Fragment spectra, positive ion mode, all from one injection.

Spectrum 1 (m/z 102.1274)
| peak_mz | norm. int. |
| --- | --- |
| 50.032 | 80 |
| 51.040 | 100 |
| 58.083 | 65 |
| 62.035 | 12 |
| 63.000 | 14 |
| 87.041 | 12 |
Best ion formula, uncertain: C6H16N+. Some main peaks are unassigned, so the spectrum may be mixed. It comes off at 78 s.

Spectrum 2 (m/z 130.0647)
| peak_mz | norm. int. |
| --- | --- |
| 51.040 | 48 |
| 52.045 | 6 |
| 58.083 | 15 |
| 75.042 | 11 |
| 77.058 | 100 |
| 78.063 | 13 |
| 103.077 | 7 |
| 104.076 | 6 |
Ion formula C9H8N+; adduct and structure open. A better scan would help confirm this. Some main peaks are unassigned, so the spectrum may be mixed. It comes off at 78 s.

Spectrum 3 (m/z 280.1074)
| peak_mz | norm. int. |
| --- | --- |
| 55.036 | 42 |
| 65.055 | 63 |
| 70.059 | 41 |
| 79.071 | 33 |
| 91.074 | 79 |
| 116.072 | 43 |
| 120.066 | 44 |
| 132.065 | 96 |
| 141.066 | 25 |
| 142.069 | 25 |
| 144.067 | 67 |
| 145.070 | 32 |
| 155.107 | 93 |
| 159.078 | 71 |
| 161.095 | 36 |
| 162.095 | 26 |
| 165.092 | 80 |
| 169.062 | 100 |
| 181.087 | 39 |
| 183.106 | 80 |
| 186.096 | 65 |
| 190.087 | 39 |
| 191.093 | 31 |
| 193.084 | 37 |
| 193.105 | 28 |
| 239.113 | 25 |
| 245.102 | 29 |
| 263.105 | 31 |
Fragments with one fitting formula: 132.065 C5H10NO3+, 116.072 C5H10NO2+. It comes off at 79 s.

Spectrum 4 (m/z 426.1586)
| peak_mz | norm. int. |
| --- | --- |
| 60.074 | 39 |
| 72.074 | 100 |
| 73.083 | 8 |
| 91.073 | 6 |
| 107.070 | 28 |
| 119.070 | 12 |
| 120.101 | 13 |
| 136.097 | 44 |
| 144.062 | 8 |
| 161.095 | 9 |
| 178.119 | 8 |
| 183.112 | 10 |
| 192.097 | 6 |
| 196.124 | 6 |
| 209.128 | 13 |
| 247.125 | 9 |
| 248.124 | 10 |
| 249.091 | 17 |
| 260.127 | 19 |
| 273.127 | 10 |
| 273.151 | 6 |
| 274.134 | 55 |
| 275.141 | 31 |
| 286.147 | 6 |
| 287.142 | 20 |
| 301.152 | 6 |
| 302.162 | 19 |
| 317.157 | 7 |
Fragments with one fitting formula: 120.101 C5H14NO2+, 119.070 C5H11O3+, 107.070 C4H11O3+. It comes off at 79 s.

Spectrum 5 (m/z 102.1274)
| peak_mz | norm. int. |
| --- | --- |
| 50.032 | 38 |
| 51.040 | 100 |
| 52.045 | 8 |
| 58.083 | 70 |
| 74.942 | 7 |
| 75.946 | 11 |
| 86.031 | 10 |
Best ion formula, uncertain: C6H16N+. Some main peaks are unassigned, so the spectrum may be mixed. It comes off at 80 s.

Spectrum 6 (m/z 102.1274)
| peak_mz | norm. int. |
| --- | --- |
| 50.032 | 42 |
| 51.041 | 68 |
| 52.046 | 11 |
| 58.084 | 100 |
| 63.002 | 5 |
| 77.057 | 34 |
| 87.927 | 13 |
Best ion formula, uncertain: C6H16N+. Some main peaks are unassigned, so the spectrum may be mixed. It comes off at 81 s.

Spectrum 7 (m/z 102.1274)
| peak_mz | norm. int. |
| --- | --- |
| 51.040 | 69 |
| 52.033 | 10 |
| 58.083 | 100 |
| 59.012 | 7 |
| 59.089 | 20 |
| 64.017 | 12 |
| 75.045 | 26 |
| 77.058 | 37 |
Best ion formula, uncertain: C6H16N+. Some main peaks are unassigned, so the spectrum may be mixed. It comes off at 82 s.

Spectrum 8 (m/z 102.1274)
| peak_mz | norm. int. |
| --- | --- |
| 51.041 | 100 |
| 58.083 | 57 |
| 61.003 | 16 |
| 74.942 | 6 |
Best ion formula, uncertain: C6H16N+. Some main peaks are unassigned, so the spectrum may be mixed. It comes off at 83 s.

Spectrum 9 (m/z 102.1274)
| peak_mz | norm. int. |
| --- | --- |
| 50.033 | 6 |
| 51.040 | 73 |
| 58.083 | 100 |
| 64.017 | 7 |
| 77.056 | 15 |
Best ion formula, uncertain: C6H16N+. Some main peaks are unassigned, so the spectrum may be mixed. It comes off at 83 s.

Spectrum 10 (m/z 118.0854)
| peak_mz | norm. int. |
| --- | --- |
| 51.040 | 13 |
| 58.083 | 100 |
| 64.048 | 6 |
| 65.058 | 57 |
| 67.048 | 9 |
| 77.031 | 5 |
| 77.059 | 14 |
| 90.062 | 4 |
Ion formula C5H12NO2+; adduct and structure open. Some main peaks are unassigned, so the spectrum may be mixed. It comes off at 84 s.

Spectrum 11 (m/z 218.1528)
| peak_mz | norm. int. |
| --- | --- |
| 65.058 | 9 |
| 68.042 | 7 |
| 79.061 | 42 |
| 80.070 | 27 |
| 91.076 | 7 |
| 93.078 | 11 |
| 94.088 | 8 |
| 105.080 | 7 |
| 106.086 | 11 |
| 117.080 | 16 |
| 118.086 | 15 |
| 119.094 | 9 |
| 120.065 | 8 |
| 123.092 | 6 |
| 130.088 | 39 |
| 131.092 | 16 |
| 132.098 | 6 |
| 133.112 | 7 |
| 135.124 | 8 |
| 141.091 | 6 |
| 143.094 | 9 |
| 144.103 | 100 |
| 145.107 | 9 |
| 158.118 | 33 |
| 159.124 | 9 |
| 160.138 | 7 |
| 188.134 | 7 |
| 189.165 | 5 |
Best ion formula, uncertain: C14H20NO+. This ion alone may not settle the call. Some main peaks are unassigned, so the spectrum may be mixed. It comes off at 85 s.

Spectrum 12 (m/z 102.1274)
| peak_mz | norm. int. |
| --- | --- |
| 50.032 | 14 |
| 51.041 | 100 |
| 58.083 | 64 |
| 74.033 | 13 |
Best ion formula, uncertain: C6H16N+. Some main peaks are unassigned, so the spectrum may be mixed. It comes off at 86 s.

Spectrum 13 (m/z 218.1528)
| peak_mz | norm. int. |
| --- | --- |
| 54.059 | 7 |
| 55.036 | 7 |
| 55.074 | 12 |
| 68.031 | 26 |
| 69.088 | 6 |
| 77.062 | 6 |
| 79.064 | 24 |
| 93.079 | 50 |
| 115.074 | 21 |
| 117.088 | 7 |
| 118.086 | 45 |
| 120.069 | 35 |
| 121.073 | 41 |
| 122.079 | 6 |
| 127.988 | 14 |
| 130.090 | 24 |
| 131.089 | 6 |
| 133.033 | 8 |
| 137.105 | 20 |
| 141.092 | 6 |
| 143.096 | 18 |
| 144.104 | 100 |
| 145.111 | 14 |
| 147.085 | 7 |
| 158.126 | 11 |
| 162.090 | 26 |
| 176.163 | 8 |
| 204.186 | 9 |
Best ion formula, uncertain: C14H20NO+. This ion alone may not settle the call. Some main peaks are unassigned, so the spectrum may be mixed. It comes off at 86 s.

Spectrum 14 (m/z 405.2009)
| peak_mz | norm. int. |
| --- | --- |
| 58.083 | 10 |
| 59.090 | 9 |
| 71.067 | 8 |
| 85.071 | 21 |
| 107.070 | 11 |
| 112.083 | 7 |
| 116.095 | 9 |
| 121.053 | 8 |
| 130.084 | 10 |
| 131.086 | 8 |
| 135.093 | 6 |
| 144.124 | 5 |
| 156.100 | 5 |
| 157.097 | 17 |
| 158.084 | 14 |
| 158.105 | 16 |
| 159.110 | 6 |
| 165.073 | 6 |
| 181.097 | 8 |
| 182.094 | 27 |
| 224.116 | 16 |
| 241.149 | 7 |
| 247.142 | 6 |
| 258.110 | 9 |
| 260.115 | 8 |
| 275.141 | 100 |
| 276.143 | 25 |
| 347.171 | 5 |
Fragments with one fitting formula: 131.086 C10H11+, 107.070 C4H11O3+. Tentative formulas, best first: C21H29N2O6+ (score 0.15, explains 75%). It comes off at 87 s.

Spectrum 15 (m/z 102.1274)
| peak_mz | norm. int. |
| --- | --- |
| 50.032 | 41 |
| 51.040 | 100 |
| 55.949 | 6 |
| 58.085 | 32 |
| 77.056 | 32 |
Best ion formula, uncertain: C6H16N+. Some main peaks are unassigned, so the spectrum may be mixed. It comes off at 88 s.

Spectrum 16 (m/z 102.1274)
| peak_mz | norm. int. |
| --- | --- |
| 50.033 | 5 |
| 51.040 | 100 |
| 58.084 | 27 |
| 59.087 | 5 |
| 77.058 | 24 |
Best ion formula, uncertain: C6H16N+. Some main peaks are unassigned, so the spectrum may be mixed. It comes off at 89 s.

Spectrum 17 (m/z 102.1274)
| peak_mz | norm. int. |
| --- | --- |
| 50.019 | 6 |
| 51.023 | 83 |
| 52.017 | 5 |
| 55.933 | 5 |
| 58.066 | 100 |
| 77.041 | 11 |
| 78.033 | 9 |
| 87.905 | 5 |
Ion C6H16N+, likely [M+H]+ of C6H15N; structure open. Class: Organonitrogen compounds. It comes off at 89 s.
Annotated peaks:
- 58.066 C3H8N+
Ranked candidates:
- Triethylamine, CCN(CC)CC as [M+H]+: 0.41
- trimethyl(propyl)azanium, CCC[N+](C)(C)C as [M]+: 0.06
- N,N-dimethylbutylamine, CCCCN(C)C as [M+H]+: 0.05
- hexylamine, CCCCCCN as [M+H]+: 0.03
- none of these: 0.45

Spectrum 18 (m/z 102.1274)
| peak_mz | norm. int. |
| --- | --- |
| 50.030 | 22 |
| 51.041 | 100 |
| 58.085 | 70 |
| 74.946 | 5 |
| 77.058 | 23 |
Best ion formula, uncertain: C6H16N+. Some main peaks are unassigned, so the spectrum may be mixed. It comes off at 90 s.

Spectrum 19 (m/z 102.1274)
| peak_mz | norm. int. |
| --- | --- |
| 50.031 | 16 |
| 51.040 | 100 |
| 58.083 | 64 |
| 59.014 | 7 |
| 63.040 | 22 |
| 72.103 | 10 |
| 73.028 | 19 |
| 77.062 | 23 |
Best ion formula, uncertain: C6H16N+. Some main peaks are unassigned, so the spectrum may be mixed. It comes off at 91 s.

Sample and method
Organism listed for the study: Marine sponges, algae and tunicates
Preparation in this study: Ethanol extracts partitioned with n-BuOH, analysed by UPLC-QTOF-MS/MS (Agilent 6545); pure compounds run as authentic standards.
Study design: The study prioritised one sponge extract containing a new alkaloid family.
Method: UPLC-QTOF MS/MS, Agilent 6545
Extract: n-BuOH partition of EtOH extract
Material: marine sponge n-BuOH extract
Data set: Marine Specimens Lab
